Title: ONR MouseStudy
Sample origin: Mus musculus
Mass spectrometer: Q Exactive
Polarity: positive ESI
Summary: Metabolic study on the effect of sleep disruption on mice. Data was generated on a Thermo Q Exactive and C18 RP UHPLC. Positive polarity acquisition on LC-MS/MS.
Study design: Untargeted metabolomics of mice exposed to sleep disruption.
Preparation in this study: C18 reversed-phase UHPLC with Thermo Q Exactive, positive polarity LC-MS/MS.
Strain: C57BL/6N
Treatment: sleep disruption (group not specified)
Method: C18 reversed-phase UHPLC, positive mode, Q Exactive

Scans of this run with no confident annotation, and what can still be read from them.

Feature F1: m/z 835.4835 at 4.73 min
69.0338 / 15 <C4H5O+>,
81.0337 / 16 <C5H5O+>,
85.0285 / 23 <C4H5O2+>,
95.0856 / 9 <C7H11+>,
97.0285 / 32 <C5H5O2+>,
99.0441 / 8 <C5H7O2+>,
103.0391 / 5 <C4H7O3+>,
109.0285 / 87 <C6H5O2+>,
109.1010 / 6 <C8H13+>,
127.0390 / 100 <C6H7O3+>,
135.1167 / 5 <C10H15+>,
139.0391 / 5 <C7H7O3+>,
145.0496 / 6 <C6H9O4+>,
149.1326 / 5 <C11H17+>,
169.0497 / 19 <C8H9O4+>,
187.0602 / 44 <C8H11O5+>,
189.1634 / 5 <C14H21+>,
201.1636 / 5 <C15H21+>,
229.0708 / 19 <C10H13O6+>,
247.0810 / 27 <C10H15O7+>,
421.3462 / 7 <C30H45O+>,
439.3574 / 6 <C30H47O2+>
Result: Likely formula C45H70O14 ([M+H]+, ion C45H71O14+). Estimated probability 0.84.

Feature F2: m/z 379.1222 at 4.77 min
53.0391 / 9 <C4H5+>,
69.0338 / 10 <C4H5O+>,
73.0287 / 4,
81.0336 / 29 <C5H5O+>,
85.0286 / 17 <C4H5O2+>,
97.0284 / 28 <C5H5O2+>,
99.0443 / 13 <C5H7O2+>,
103.0391 / 7 <C4H7O3+>,
109.0284 / 100 <C6H5O2+>,
109.1011 / 4,
110.0316 / 5,
115.0390 / 5 <C5H7O3+>,
127.0389 / 86 <C6H7O3+>,
128.0423 / 6,
145.0494 / 4,
165.0524 / 11,
169.0498 / 14 <C8H9O4+>,
187.0602 / 31 <C8H11O5+>,
223.0613 / 4,
229.0713 / 12 <C10H13O6+>,
247.0808 / 5 <C10H15O7+>,
362.2675 / 6
Result: Likely formula C15H22O11 ([M+H]+, ion C15H23O11+). Estimated probability 0.84.

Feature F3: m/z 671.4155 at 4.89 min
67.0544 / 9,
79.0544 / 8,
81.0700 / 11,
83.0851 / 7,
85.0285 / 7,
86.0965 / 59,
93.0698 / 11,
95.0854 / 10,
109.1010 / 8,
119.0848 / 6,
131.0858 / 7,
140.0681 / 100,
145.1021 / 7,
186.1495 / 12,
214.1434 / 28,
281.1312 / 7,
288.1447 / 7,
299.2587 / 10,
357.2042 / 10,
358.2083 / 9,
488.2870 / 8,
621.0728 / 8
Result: By mass alone: 131.0858 C10H11+, 119.0848 C9H11+, 109.1010 C8H13+, 95.0854 C7H11+, 93.0698 C7H9+, 86.0965 C5H12N+, 85.0285 C4H5O2+, 83.0851 C6H11+, 81.0700 C6H9+, 79.0544 C6H7+, 67.0544 C5H7+.

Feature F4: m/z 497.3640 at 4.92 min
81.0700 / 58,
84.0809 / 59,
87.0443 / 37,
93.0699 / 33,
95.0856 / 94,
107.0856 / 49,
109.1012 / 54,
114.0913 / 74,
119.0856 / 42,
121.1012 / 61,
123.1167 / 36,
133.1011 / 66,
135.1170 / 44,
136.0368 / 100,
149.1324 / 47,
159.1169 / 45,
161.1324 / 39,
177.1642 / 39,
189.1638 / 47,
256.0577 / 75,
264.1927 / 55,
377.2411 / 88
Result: By mass alone: 161.1324 C12H17+, 159.1169 C12H15+, 149.1324 C11H17+, 135.1170 C10H15+, 133.1011 C10H13+, 123.1167 C9H15+, 121.1012 C9H13+, 119.0856 C9H11+, 114.0913 C6H12NO+, 109.1012 C8H13+, 107.0856 C8H11+, 95.0856 C7H11+, 93.0699 C7H9+, 87.0443 C4H7O2+, 84.0809 C5H10N+, 81.0700 C6H9+.

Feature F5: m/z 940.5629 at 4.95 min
81.0337 / 5 <C5H5O+>,
85.0285 / 3,
95.0858 / 1,
97.0285 / 8 <C5H5O2+>,
109.0285 / 100 <C6H5O2+>,
110.0319 / 5,
127.0390 / 49 <C6H7O3+>,
128.0425 / 3,
139.0389 / 5 <C7H7O3+>,
169.0496 / 36 <C8H9O4+>,
170.0538 / 1,
187.0602 / 4 <C8H11O5+>,
211.0600 / 5 <C10H11O5+>,
229.0707 / 25 <C10H13O6+>,
230.0742 / 3,
271.0812 / 9 <C12H15O7+>,
289.0914 / 33 <C12H17O8+>,
290.0945 / 4
Result: Likely formula C49H78O16 ([M+NH4]+, ion C49H82NO16+). Estimated probability 0.76.

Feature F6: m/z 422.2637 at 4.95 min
81.0700 / 29 <C6H9+>,
95.0856 / 69 <C7H11+>,
107.0855 / 35 <C8H11+>,
109.0285 / 19 <C6H5O2+>,
109.1013 / 48 <C8H13+>,
119.0857 / 26 <C9H11+>,
121.1011 / 34 <C9H13+>,
133.1014 / 25 <C10H13+>,
135.1168 / 22 <C10H15+>,
145.1013 / 20 <C11H13+>,
147.1170 / 26 <C11H15+>,
155.0426 / 65 <C4H8N2NaO3+>,
159.1172 / 30 <C12H15+>,
161.1326 / 26 <C12H17+>,
173.1326 / 20 <C13H17+>,
177.1641 / 19 <C13H21+>,
189.1646 / 19 <C14H21+>,
201.1636 / 29 <C15H21+>,
203.1797 / 38 <C15H23+>,
333.2505 / 37 <C18H34N2NaO2+>,
405.2355 / 56 <C20H34N2NaO5+>,
422.2615 / 100 <C20H37N3NaO5+ (precursor)>
Result: [M+Na]+ of C20H37N3O5; a weak lead is CCCCCCCCCCCCCC(=O)NCC(=O)NC(CC(N)=O)C(=O)O or something close to it. Class: Carboxylic acids and derivatives. Estimated probability 0.50.
Candidates for C20H37N3O5 [M+Na]+, with the chance of each: CCCCCCCCCCCCCC(=O)NCC(=O)NC(CC(N)=O)C(=O)O: 12%; none of these: 88%

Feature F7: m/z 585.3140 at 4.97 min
88.0394 / 7 <C3H6NO2+>,
98.9842 / 5 <H4O4P+>,
106.0499 / 10 <C3H8NO3+>,
116.0342 / 16 <C4H6NO3+>,
145.0608 / 100 <C5H9N2O3+>,
146.0601 / 8 <C9H8NO+>,
147.0632 / 4,
173.0211 / 7 <C3H10O6P+>,
174.0549 / 4,
175.0581 / 2,
187.0712 / 4 <C7H11N2O4+>,
192.0654 / 7 <C10H10NO3+>,
193.0689 / 5,
194.0709 / 2,
242.0421 / 2,
260.0521 / 3,
299.1383 / 5 <C17H19N2O3+>,
357.2695 / 2,
395.2905 / 8,
396.2935 / 2,
413.3010 / 29,
414.3040 / 8
Result: Likely formula C25H49N2O11P ([M+H]+, ion C25H50N2O11P+). Class: Carboxylic acids and derivatives. Estimated probability 0.72.
Candidates for C25H49N2O11P [M+H]+, with the chance of each: CC(C)CCCCCCCCCCCC(O)CC(=O)NCC(=O)NC(COP(=O)(O)OCC(O)CO)C(=O)O (in silico): 15%; none of these: 85%

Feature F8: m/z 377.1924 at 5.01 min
67.0546 / 21 <C5H7+>,
71.0494 / 13 <C4H7O+>,
81.0701 / 26 <C6H9+>,
93.0697 / 18 <C7H9+>,
95.0853 / 21 <C7H11+>,
107.0858 / 15 <C8H11+>,
109.1010 / 29 <C8H13+>,
119.0856 / 13 <C9H11+>,
121.1011 / 13 <C9H13+>,
125.0959 / 13 <C8H13O+>,
133.1014 / 16 <C10H13+>,
173.1176 / 21 <C9H17O3+>,
187.1330 / 14 <C10H19O3+>,
188.1064 / 12,
195.1009 / 13 <C11H15O3+>,
197.0807 / 100 <C10H13O4+>,
198.0839 / 13,
208.0969 / 21,
231.1009 / 14,
235.0974 / 15 <C13H15O4+>,
321.1596 / 13,
361.1919 / 16
Result: [M+Na]+ of C19H30O6, probably CC(=O)OC1C(O)C(C)(O)C(C=CC(=O)O)C2(C)CCCC(C)(C)C12. Estimated probability 0.79.
Candidates for C19H30O6 [M+Na]+, with the chance of each: CC(=O)OC1C(O)C(C)(O)C(C=CC(=O)O)C2(C)CCCC(C)(C)C12: 79%; none of these: 21%

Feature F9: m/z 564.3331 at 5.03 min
59.0608 / 3,
71.0857 / 3,
81.0699 / 9 <C6H9+>,
84.0808 / 9 <C5H10N+>,
93.0698 / 4,
95.0855 / 8 <C7H11+>,
105.0697 / 4,
109.1014 / 5 <C8H13+>,
119.0853 / 4,
145.1003 / 4 <C11H13+>,
146.0600 / 99 <C9H8NO+>,
147.0633 / 11,
147.1167 / 3,
152.0821 / 7,
159.1167 / 4,
174.0548 / 53 <C10H8NO2+>,
175.0584 / 4,
192.0654 / 100 <C10H10NO3+>,
193.0686 / 12,
355.2637 / 54 <C24H35O2+>,
356.2674 / 18,
387.2057 / 10
Result: Likely formula C34H45NO6 ([M+H]+, ion C34H46NO6+). Class: Steroids and steroid derivatives. Estimated probability 0.90.
Candidates for C34H45NO6 [M+H]+, with the chance of each: CC(CCC(=O)O)C1CCC2C3C(=O)CC4CC(OC(=O)CC5C(=O)Nc6ccccc65)CCC4(C)C3CCC12C (in silico): 14%; CC(CCC(=O)O)C1CCC2C3CCC4CC(OC(=O)CC5C(=O)Nc6ccccc65)CCC4(C)C3CC(=O)C12C (in silico): 5%; none of these: 81%

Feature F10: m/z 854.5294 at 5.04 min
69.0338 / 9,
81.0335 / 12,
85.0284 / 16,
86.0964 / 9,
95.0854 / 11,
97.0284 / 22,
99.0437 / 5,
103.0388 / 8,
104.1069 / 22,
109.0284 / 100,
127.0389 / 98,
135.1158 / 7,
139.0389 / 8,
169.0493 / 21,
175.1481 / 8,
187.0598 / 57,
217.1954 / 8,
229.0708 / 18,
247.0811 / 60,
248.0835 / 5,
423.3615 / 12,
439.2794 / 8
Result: By mass alone: 109.0284 C6H5O2+, 104.1069 C5H14NO+, 103.0388 C4H7O3+, 97.0284 C5H5O2+, 95.0854 C7H11+, 86.0964 C5H12N+, 85.0284 C4H5O2+, 81.0335 C5H5O+, 69.0338 C4H5O+.

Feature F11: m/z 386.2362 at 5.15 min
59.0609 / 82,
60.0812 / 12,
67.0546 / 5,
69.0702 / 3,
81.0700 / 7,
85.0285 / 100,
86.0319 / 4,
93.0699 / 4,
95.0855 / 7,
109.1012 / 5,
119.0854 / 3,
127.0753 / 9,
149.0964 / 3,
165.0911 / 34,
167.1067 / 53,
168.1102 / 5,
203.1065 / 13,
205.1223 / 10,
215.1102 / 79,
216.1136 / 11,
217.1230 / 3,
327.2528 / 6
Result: By mass alone: 127.0753 C7H11O2+, 95.0855 C7H11+, 85.0285 C4H5O2+, 81.0700 C6H9+, 60.0812 C3H10N+, 59.0609 C2H7N2+.

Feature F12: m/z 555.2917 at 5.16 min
57.0704 / 15 <C4H9+>,
67.0546 / 6 <C5H7+>,
69.0701 / 6 <C5H9+>,
71.0858 / 16 <C5H11+>,
81.0336 / 4 <C5H5O+>,
81.0700 / 10 <C6H9+>,
83.0856 / 12 <C6H11+>,
85.1014 / 10 <C6H13+>,
95.0854 / 17 <C7H11+>,
97.1014 / 5 <C7H13+>,
98.9841 / 23 <H4O4P+>,
109.0284 / 5 <C6H5O2+>,
109.1011 / 10 <C8H13+>,
123.0439 / 5 <C7H7O2+>,
123.1166 / 5 <C9H15+>,
155.0103 / 100 <C3H8O5P+>,
189.0866 / 5,
239.2373 / 7 <C16H31O+>,
313.2728 / 57 <C19H37O3+>,
314.2762 / 12,
317.0626 / 4 <C9H18O10P+>,
393.2396 / 4
Result: Likely the lipid LPI 16:0 (C25H49O12P, [M+H-H2O]+). Estimated probability 0.82.

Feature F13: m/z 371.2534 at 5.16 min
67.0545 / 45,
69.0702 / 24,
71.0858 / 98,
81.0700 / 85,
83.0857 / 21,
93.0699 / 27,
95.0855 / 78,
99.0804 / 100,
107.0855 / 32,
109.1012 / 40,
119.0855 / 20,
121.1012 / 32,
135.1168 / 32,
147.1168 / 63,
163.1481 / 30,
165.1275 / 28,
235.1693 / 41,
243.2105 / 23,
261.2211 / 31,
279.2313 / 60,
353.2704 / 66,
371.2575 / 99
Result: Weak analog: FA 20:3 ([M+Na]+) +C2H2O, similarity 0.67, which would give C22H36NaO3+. By mass alone: 165.1275 C11H17O+, 163.1481 C12H19+, 147.1168 C11H15+, 135.1168 C10H15+, 121.1012 C9H13+, 119.0855 C9H11+, 109.1012 C8H13+, 107.0855 C8H11+, 99.0804 C6H11O+, 95.0855 C7H11+, 93.0699 C7H9+, 83.0857 C6H11+, 81.0700 C6H9+, 71.0858 C5H11+, 69.0702 C5H9+, 67.0545 C5H7+.
